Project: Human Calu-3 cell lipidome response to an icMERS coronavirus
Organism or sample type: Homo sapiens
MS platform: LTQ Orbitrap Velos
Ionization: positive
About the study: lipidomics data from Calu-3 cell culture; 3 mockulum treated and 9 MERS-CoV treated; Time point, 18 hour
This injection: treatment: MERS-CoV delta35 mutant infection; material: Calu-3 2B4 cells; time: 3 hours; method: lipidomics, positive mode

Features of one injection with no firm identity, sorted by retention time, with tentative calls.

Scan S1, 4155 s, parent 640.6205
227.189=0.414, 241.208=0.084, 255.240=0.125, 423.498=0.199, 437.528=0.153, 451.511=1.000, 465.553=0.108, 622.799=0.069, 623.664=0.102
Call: The ion is C40H82NO4+. This scan alone may not settle the call.

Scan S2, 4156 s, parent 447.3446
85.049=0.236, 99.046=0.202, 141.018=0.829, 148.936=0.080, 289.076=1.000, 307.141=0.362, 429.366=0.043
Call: Best ion formula, uncertain: C28H47O4+. This scan alone may not settle the call. Some main peaks are unassigned, so the spectrum may be mixed.

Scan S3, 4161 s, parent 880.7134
184.001=0.122 [C3H7NO6P+], 196.965=0.256, 237.052=0.054 [C8H14O6P+], 603.412=0.040, 613.608=0.042, 820.591=0.087, 821.669=0.271, 845.752=0.082, 863.685=1.000 [C52H96O7P+ (NH3 lost)]
Call: A weak lead: PC O-44:4, C52H98NO7P, [M+H]+. This scan alone may not settle the call.

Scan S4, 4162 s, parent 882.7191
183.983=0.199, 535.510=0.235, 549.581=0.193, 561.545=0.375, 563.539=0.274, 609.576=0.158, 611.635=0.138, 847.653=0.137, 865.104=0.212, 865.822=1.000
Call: Best ion formula, uncertain: C52H99NO7P+. What was isolated is the M+2 isotope of that ion.

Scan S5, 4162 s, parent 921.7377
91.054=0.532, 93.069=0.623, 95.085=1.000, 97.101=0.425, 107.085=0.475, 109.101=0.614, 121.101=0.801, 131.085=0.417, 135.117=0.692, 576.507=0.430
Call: By mass alone: 135.117 C10H15+, 131.085 C10H11+, 121.101 C9H13+, 109.101 C8H13+, 107.085 C8H11+, 97.101 C7H13+, 95.085 C7H11+, 93.069 C7H9+, 91.054 C7H7+. Commonly read as 91.054 (benzyl or tropylium), though other structures fit.

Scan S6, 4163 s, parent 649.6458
95.085=1.000 [C7H11+], 97.101=0.645 [C7H13+], 99.116=0.288 [C7H15+], 109.101=0.716 [C8H13+], 111.116=0.276 [C8H15+], 123.117=0.450 [C9H15+], 239.237=0.735 [C16H31O+], 257.247=0.276 [C16H33O2+], 297.278=0.518 [C19H37O2+], 649.647=0.838 [C43H85O3+ precursor]
Call: Best ion formula, uncertain: C43H85O3+. Another ion of the same compound would help confirm this.

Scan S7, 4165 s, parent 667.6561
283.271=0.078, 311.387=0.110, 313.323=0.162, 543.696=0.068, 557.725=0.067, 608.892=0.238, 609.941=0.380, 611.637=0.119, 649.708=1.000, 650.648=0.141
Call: Reads as inorganic or metal-containing ion.

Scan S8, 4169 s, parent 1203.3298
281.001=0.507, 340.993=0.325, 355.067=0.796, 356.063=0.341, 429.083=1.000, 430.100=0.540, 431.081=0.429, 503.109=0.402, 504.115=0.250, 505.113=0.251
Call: Reads as siloxane background ion. This scan alone may not settle the call.

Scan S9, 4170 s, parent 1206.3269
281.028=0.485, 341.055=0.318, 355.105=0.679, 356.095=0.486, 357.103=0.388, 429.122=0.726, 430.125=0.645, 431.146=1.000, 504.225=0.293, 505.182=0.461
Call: Reads as siloxane background ion. This scan alone may not settle the call.

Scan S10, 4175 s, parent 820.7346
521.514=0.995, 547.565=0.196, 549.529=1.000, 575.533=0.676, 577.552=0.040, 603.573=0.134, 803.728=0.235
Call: Best ion formula, uncertain: C51H98NO6+. This scan alone may not settle the call.

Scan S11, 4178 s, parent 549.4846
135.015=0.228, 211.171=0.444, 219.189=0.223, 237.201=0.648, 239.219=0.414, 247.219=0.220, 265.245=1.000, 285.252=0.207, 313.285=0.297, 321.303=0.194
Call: The ion is C35H65O4+. This scan alone may not settle the call.

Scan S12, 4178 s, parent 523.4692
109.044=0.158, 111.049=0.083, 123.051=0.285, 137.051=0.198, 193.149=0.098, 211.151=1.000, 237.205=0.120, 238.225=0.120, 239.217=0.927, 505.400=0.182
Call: The ion is C33H63O4+. This scan alone may not settle the call.

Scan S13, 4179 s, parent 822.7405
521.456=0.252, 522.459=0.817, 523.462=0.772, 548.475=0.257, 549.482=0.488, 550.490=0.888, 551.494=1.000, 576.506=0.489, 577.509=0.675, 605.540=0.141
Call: Best ion formula, uncertain: C51H98NO6+. What was isolated is the M+2 isotope of that ion.

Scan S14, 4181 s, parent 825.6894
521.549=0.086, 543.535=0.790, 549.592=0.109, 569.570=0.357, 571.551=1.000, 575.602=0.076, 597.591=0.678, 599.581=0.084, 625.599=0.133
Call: The ion is C51H94NaO6+. This scan alone may not settle the call.

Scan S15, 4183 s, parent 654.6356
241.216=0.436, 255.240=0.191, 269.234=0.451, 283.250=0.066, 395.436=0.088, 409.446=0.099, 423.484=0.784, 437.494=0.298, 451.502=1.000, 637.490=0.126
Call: Best ion formula, uncertain: C41H84NO4+.

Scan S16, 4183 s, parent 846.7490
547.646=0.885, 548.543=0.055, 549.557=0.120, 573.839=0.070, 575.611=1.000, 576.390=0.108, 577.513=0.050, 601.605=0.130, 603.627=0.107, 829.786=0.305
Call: Best ion formula, uncertain: C53H100NO6+.

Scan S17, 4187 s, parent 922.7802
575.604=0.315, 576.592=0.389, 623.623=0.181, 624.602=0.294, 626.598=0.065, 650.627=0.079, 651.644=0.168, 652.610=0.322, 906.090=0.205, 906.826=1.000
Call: Best ion formula, uncertain: C59H104NO6+.

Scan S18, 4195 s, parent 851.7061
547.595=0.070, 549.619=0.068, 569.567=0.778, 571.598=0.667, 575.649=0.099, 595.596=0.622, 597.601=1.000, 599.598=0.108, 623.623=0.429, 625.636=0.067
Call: Best ion formula, uncertain: C53H96NaO6+. This scan alone may not settle the call.

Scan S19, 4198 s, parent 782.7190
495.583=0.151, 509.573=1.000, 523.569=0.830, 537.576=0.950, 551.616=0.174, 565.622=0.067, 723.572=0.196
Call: Best ion formula, uncertain: C48H96NO6+. This scan alone may not settle the call.

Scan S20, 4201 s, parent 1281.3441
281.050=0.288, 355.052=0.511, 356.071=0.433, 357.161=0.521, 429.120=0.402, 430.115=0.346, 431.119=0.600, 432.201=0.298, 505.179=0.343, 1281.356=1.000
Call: Reads as siloxane background ion. This scan alone may not settle the call.

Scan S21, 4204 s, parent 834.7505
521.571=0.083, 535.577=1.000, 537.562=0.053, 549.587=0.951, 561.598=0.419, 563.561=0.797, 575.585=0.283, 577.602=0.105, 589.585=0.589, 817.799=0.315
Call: Best ion formula, uncertain: C52H100NO6+.

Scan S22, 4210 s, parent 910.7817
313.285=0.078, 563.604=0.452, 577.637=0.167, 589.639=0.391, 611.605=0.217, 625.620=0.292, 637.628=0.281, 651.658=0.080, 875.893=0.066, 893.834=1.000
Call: Best ion formula, uncertain: C58H104NO6+.

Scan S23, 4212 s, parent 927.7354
351.272=0.173 [C18H39O6+], 577.656=0.103, 580.644=0.060, 599.612=1.000, 600.597=0.116, 645.579=0.850, 646.559=0.131, 671.611=0.853, 672.590=0.133, 909.891=0.066
Call: Best ion formula, uncertain: C59H100NaO6+.

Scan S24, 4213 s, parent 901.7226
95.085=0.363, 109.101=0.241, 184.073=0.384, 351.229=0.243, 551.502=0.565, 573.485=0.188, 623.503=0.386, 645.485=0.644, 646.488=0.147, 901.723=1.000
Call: By mass alone: 109.101 C8H13+, 95.085 C7H11+.

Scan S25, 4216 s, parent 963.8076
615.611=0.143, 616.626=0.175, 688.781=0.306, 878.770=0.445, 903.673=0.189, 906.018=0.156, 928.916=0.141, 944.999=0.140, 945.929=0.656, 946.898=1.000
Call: Best ion formula, uncertain: C61H107N2O6+. Another ion of the same compound would help confirm this.

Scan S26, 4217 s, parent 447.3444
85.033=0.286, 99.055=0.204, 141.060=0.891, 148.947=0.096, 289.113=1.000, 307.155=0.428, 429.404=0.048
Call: Best ion formula, uncertain: C28H47O4+. This scan alone may not settle the call. Some main peaks are unassigned, so the spectrum may be mixed.

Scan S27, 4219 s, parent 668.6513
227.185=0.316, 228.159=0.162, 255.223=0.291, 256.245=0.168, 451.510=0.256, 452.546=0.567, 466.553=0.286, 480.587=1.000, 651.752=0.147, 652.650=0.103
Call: Best ion formula, uncertain: C42H86NO4+.

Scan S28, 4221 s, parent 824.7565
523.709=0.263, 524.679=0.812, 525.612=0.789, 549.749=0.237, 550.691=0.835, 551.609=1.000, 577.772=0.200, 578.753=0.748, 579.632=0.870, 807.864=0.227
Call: Best ion formula, uncertain: C51H100NO6+. What was isolated is the M+2 isotope of that ion.

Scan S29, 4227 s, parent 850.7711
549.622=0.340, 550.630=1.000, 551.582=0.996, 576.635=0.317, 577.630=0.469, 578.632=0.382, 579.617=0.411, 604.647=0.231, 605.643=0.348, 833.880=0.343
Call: Best ion formula, uncertain: C53H102NO6+. What was isolated is the M+2 isotope of that ion.

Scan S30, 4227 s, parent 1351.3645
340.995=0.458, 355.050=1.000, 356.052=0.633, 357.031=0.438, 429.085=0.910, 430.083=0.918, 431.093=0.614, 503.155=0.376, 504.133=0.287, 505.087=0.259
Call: Reads as siloxane background ion. This scan alone may not settle the call.
